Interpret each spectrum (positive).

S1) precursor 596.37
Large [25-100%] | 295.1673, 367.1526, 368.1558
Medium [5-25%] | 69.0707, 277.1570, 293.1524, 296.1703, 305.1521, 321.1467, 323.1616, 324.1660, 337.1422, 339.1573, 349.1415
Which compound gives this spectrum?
By mass alone: 69.0707 C5H9+. tR 470 s.

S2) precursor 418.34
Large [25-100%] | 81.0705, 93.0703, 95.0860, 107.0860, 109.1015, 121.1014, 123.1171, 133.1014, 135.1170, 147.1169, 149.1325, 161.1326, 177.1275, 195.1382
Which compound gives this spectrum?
Tentative composition C27H45O3+. The selected precursor is its M+1 isotope peak. Confidence 0.86. tR 433 s.

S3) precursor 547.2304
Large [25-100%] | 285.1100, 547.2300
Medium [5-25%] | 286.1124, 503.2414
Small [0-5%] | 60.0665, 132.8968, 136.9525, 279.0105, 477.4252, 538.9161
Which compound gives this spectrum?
Unknown. tR 364 s.

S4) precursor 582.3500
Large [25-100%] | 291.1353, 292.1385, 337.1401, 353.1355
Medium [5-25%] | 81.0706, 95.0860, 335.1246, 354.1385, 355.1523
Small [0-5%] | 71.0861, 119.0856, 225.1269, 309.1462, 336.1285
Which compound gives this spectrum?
By mass alone: 95.0860 C7H11+, 81.0706 C6H9+. tR 495 s.

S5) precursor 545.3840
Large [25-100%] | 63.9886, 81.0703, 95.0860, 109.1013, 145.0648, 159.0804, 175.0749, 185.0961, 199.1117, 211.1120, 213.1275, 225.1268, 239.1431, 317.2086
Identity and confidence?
By mass alone: 109.1013 C8H13+, 95.0860 C7H11+, 81.0703 C6H9+. tR 495 s.

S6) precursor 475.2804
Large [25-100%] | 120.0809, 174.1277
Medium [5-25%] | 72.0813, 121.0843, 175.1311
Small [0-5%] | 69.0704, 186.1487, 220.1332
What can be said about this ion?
By mass alone: 174.1277 C12H16N+, 120.0809 C8H10N+, 72.0813 C4H10N+. tR 347 s.

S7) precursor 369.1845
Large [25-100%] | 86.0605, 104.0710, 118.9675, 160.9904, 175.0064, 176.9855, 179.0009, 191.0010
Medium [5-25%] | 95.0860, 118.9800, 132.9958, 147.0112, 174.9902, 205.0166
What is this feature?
By mass alone: 104.0710 C4H10NO2+, 95.0860 C7H11+, 86.0605 C4H8NO+. tR 427 s.

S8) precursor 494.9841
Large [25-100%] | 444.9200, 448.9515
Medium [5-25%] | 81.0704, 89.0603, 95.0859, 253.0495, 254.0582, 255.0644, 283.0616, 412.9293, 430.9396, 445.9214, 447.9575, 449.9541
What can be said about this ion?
Reads as inorganic or metal-containing ion. Confidence 0.80. tR 414 s.

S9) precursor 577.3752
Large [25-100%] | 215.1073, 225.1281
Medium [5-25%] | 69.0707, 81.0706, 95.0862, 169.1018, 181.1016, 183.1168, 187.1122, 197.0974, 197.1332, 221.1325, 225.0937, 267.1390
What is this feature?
By mass alone: 169.1018 C13H13+, 95.0862 C7H11+, 81.0706 C6H9+, 69.0707 C5H9+. tR 457 s.

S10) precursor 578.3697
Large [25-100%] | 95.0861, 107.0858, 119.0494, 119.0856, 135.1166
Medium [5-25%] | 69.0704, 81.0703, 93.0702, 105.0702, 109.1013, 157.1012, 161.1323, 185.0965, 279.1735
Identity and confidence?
By mass alone: 161.1323 C12H17+, 157.1012 C12H13+, 135.1166 C10H15+, 119.0856 C9H11+, 109.1013 C8H13+, 107.0858 C8H11+, 105.0702 C8H9+, 95.0861 C7H11+, 93.0702 C7H9+, 81.0703 C6H9+, 69.0704 C5H9+. tR 394 s.

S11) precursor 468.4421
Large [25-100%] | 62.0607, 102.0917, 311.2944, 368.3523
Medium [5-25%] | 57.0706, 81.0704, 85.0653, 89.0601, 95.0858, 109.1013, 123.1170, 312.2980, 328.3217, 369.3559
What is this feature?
By mass alone: 123.1170 C9H15+, 109.1013 C8H13+, 102.0917 C5H12NO+, 95.0858 C7H11+, 89.0601 C4H9O2+, 85.0653 C5H9O+, 81.0704 C6H9+, 62.0607 C2H8NO+, 57.0706 C4H9+. tR 406 s.

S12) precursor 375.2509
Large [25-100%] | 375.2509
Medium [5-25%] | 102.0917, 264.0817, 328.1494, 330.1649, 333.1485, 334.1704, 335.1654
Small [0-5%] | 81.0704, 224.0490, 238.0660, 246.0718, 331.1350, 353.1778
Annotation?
By mass alone: 102.0917 C5H12NO+, 81.0704 C6H9+. tR 367 s.

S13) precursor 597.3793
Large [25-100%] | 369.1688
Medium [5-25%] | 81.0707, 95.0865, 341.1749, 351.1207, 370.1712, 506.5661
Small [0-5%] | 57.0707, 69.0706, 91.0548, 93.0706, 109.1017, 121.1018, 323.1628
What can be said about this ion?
By mass alone: 95.0865 C7H11+, 81.0707 C6H9+. tR 484 s.

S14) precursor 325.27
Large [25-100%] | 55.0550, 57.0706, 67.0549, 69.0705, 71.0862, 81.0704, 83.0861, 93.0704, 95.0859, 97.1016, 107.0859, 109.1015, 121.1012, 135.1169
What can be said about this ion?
By mass alone: 109.1015 C8H13+, 107.0859 C8H11+, 97.1016 C7H13+, 95.0859 C7H11+, 93.0704 C7H9+, 83.0861 C6H11+, 81.0704 C6H9+, 71.0862 C5H11+, 69.0705 C5H9+, 67.0549 C5H7+, 57.0706 C4H9+, 55.0550 C4H7+. tR 403 s.

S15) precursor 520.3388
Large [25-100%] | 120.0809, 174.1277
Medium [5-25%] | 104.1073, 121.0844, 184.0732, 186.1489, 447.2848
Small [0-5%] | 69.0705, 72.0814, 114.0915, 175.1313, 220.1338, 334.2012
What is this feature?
By mass alone: 174.1277 C12H16N+, 120.0809 C8H10N+, 104.1073 C5H14NO+. tR 347 s.

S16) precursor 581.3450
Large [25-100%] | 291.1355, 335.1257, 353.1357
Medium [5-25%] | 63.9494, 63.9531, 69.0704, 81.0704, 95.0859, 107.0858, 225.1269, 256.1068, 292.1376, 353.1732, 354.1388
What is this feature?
By mass alone: 107.0858 C8H11+, 95.0859 C7H11+, 81.0704 C6H9+, 69.0704 C5H9+. tR 493 s.

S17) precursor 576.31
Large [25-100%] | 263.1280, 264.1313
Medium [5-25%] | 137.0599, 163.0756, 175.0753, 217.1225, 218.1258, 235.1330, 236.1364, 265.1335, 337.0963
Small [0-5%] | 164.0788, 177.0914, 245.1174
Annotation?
Unassigned. tR 400 s.

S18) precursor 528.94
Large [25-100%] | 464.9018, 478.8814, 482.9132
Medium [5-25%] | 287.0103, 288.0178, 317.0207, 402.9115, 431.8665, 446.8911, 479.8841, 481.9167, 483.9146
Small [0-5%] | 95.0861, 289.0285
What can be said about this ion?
Reads as inorganic or metal-containing ion. Confidence 0.80. tR 418 s.

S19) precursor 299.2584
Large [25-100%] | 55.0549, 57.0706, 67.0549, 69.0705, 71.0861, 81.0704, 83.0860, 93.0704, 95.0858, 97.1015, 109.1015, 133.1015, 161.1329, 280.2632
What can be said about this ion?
By mass alone: 109.1015 C8H13+, 97.1015 C7H13+, 95.0858 C7H11+, 93.0704 C7H9+, 83.0860 C6H11+, 81.0704 C6H9+, 71.0861 C5H11+, 69.0705 C5H9+, 67.0549 C5H7+, 57.0706 C4H9+, 55.0549 C4H7+. tR 406 s.

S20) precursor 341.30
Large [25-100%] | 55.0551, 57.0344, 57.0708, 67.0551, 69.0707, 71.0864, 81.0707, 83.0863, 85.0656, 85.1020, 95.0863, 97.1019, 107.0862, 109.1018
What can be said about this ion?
By mass alone: 109.1018 C8H13+, 107.0862 C8H11+, 97.1019 C7H13+, 95.0863 C7H11+, 85.1020 C6H13+, 85.0656 C5H9O+, 83.0863 C6H11+, 81.0707 C6H9+, 71.0864 C5H11+, 69.0707 C5H9+, 67.0551 C5H7+. tR 457 s.

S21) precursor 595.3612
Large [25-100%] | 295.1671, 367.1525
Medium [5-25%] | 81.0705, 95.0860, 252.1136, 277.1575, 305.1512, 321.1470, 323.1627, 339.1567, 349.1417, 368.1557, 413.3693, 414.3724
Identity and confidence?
By mass alone: 95.0860 C7H11+, 81.0705 C6H9+. tR 469 s.

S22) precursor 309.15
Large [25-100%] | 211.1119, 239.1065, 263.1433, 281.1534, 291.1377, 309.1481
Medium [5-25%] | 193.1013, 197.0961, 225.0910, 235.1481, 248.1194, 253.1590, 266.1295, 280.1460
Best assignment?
Not annotated. tR 488 s.

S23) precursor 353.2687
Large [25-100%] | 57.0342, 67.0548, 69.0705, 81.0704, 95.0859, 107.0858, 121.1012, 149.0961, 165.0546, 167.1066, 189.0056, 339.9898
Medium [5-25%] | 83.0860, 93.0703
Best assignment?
By mass alone: 107.0858 C8H11+, 95.0859 C7H11+, 93.0703 C7H9+, 83.0860 C6H11+, 81.0704 C6H9+, 69.0705 C5H9+, 67.0548 C5H7+, 57.0342 C3H5O+. tR 382 s.

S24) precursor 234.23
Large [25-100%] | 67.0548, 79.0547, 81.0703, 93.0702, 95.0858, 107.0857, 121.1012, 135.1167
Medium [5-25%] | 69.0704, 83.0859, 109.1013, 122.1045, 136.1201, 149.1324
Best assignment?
Composition C17H29+; not identified further. The selected precursor is its M+1 isotope peak. Confidence 0.98. tR 387 s.

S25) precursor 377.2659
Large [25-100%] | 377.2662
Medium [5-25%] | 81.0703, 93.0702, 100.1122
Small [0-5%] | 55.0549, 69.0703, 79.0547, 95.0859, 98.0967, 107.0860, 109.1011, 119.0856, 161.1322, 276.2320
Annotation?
By mass alone: 161.1322 C12H17+, 119.0856 C9H11+, 109.1011 C8H13+, 107.0860 C8H11+, 100.1122 C6H14N+, 98.0967 C6H12N+, 95.0859 C7H11+, 93.0702 C7H9+, 81.0703 C6H9+, 79.0547 C6H7+, 69.0703 C5H9+, 55.0549 C4H7+. tR 349 s.

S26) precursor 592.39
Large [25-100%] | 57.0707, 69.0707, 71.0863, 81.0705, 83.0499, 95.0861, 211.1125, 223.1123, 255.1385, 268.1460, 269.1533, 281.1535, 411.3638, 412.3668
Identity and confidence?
By mass alone: 95.0861 C7H11+, 83.0499 C5H7O+, 81.0705 C6H9+, 71.0863 C5H11+, 69.0707 C5H9+, 57.0707 C4H9+. tR 474 s.

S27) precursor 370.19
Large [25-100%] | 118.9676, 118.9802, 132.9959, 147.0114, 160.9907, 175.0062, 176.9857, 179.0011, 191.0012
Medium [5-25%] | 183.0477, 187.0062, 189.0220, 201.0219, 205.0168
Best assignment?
Not annotated. tR 426 s.

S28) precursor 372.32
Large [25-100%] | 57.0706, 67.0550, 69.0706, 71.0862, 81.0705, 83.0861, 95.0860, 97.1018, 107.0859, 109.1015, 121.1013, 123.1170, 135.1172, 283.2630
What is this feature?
Tentative composition C22H43O4+. The selected precursor is its M+1 isotope peak. Confidence 0.60. tR 441 s.

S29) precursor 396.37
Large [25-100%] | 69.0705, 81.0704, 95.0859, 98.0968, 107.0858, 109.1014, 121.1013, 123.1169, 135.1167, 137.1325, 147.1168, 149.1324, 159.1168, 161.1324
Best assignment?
By mass alone: 161.1324 C12H17+, 159.1168 C12H15+, 149.1324 C11H17+, 147.1168 C11H15+, 137.1325 C10H17+, 135.1167 C10H15+, 123.1169 C9H15+, 109.1014 C8H13+, 107.0858 C8H11+, 98.0968 C6H12N+, 95.0859 C7H11+, 81.0704 C6H9+, 69.0705 C5H9+. tR 449 s.

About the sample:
Source: Euphorbiaceae
Acquired on: Q-Exactive Plus
Preparation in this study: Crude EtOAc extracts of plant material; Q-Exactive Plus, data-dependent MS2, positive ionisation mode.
Extract: ethyl acetate
Method: Q-Exactive Plus, ddMS2, positive mode
Material: plant crude extract
Setting: New Caledonia
Study: New Caledonian Euphorbiaceae part1
Tags: euphorbiaceae, new-caledonia
Accession: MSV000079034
